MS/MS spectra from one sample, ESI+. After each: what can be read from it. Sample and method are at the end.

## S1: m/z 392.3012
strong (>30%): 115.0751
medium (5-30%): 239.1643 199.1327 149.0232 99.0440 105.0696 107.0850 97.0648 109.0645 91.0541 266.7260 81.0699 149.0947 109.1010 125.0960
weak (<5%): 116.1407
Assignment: Fragments with one fitting formula: 115.0751 C6H11O2+, 105.0696 C8H9+, 99.0440 C5H7O2+. Formula candidates: C20H42NO6+, score 0.19. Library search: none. tR 4.2 min.

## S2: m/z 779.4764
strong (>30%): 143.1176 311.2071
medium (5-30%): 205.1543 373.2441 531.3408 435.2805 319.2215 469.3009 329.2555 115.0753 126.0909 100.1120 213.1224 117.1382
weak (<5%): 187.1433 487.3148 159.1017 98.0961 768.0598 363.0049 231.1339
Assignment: Fragments with one fitting formula: 143.1176 C7H15N2O+, 115.0753 C6H11O2+, 100.1120 C6H14N+. No confident formula. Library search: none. tR 4.2 min.

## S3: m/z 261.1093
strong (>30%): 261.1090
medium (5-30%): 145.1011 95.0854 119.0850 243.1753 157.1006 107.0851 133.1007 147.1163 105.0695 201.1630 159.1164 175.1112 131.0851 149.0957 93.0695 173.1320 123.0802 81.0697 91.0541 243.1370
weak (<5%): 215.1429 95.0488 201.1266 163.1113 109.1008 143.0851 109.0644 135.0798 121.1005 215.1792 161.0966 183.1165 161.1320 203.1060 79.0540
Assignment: Fragments: 157.1006 C12H13+, 145.1011 C11H13+, 133.1007 C10H13+, 119.0850 C9H11+, 107.0851 C8H11+, 95.0854 C7H11+. Ion C13H18NaO4+, likely [M+Na]+ of C13H18O4; structure open. Estimated probability 0.80. tR 4.2 min.

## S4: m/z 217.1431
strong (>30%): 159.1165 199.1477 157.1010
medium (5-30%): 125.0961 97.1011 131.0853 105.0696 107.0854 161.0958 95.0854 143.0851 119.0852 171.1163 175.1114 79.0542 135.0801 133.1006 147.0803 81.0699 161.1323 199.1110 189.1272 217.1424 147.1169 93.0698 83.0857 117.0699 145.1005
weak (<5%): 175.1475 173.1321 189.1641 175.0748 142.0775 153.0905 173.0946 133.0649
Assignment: Main product ions: 131.0853 C10H11+, 125.0961 C8H13O+, 105.0696 C8H9+, 97.1011 C7H13+. Ion C11H21O4+, likely [M+H]+ of C11H20O4; structure open. tR 4.3 min.

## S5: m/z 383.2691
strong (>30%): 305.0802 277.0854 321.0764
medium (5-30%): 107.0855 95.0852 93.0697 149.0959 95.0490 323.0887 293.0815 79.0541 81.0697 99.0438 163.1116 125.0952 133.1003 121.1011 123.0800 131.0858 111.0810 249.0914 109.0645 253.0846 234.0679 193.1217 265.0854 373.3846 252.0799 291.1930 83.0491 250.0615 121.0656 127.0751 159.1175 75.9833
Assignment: Best ion formula, uncertain: C24H35N2O2+. This scan alone may not settle the call. Estimated probability 0.82. tR 4.2 min.

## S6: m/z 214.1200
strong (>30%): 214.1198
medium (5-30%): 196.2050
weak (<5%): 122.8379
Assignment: Composition C12H17NNaO+; not identified further. This ion alone may not settle the call. tR 4.2 min.

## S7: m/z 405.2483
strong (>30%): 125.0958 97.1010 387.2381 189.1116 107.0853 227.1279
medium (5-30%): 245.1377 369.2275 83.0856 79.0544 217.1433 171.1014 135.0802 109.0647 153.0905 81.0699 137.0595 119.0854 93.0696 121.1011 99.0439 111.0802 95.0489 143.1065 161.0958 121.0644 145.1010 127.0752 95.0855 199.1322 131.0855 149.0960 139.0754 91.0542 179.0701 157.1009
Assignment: Mass differences fit H2O to 387.2381, 2 H2O to 369.2275. Main product ions: 387.2381 C20H35O7+, 227.1279 C12H19O4+, 189.1116 C9H17O4+, 125.0958 C8H13O+, 107.0853 C8H11+, 97.1010 C7H13+. Best ion formula, uncertain: C20H37O8+. tR 4.2 min.

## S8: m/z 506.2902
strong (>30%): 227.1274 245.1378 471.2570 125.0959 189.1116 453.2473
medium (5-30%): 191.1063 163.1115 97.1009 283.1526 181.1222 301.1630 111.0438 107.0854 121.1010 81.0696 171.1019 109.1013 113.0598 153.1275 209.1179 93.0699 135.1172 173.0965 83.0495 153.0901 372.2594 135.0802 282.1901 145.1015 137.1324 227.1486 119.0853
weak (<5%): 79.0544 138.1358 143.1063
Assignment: Fragments with one fitting formula: 163.1115 C11H15O+, 125.0959 C8H13O+, 97.1009 C7H13+. No confident formula. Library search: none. tR 4.4 min.

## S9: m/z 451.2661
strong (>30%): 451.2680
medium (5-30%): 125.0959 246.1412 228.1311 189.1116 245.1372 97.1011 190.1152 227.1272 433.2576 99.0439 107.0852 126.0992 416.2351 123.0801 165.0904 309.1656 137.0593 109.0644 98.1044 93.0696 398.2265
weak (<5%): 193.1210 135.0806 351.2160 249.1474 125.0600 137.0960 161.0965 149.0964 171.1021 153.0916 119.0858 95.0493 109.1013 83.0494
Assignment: Fragments with one fitting formula: 125.0959 C8H13O+, 99.0439 C5H7O2+, 97.1011 C7H13+. No confident formula. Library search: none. tR 4.3 min.

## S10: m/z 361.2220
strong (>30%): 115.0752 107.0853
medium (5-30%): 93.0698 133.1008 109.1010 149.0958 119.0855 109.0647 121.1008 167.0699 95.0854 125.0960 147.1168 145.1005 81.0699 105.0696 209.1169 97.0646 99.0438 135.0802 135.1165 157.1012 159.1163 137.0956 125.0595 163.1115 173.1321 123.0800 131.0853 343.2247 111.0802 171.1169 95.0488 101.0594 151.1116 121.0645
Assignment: Best ion formula, uncertain: C18H33O7+. This ion alone may not settle the call. Estimated probability 0.51. tR 4.2 min.

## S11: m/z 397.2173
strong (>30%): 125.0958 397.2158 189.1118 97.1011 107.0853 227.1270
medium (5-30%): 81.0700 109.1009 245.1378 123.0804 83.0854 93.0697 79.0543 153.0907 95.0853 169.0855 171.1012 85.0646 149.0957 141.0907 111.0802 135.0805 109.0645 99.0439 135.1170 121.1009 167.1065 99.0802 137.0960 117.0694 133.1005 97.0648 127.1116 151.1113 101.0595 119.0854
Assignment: Fragments with one fitting formula: 125.0958 C8H13O+, 107.0853 C8H11+, 97.1011 C7H13+. Formula candidates: C16H33N2O9+, score 0.36. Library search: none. tR 4.4 min.

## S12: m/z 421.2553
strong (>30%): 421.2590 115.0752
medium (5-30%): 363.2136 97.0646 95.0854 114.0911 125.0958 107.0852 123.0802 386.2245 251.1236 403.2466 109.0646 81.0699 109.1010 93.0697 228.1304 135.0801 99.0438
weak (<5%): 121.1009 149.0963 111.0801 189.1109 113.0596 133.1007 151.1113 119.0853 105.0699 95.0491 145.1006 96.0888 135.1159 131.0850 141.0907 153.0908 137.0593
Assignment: Fragments with one fitting formula: 115.0752 C6H11O2+, 97.0646 C6H9O+, 95.0854 C7H11+. Formula candidates: C19H37N2O8+, score 0.30. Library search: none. tR 4.4 min.

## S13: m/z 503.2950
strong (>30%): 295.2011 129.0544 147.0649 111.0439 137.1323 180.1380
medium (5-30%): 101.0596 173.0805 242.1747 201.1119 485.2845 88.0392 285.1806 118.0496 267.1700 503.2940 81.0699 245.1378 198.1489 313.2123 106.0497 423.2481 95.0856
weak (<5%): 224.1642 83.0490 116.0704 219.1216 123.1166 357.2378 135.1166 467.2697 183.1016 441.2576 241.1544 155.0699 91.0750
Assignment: Mass differences fit H2O to 485.2845. Main product ions: 295.2011 C16H27N2O3+, 180.1380 C11H18NO+, 147.0649 C6H11O4+, 137.1323 C10H17+, 129.0544 C6H9O3+, 111.0439 C6H7O2+. Ion C24H43N2O9+, likely [M+H]+ of C24H42N2O9; structure open. Estimated probability 0.71. tR 4.3 min.

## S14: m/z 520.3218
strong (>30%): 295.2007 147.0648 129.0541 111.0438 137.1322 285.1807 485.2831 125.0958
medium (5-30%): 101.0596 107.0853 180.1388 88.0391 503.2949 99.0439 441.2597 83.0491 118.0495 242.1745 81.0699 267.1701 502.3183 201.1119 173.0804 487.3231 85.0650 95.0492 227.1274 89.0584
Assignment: Mass differences fit NH3 to 503.2949. Best ion formula, uncertain: C24H46N3O9+. This ion alone may not settle the call. Estimated probability 0.71. tR 4.3 min.

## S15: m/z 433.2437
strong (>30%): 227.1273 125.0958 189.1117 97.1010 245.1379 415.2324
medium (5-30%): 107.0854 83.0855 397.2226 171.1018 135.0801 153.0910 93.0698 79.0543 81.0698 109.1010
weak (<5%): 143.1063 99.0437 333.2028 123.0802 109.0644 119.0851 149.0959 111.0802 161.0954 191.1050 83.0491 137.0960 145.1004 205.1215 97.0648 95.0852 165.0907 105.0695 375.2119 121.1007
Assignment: Likely magnesium adduct ion: MgC18H39N3O5S+. Estimated probability 0.54. tR 4.4 min.

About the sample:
Source given for the study: Homo sapiens
Acquired on: Q Exactive
Material: surface swab
Extract: ethanol
Setting: house
Data set: Homechem LCMS data
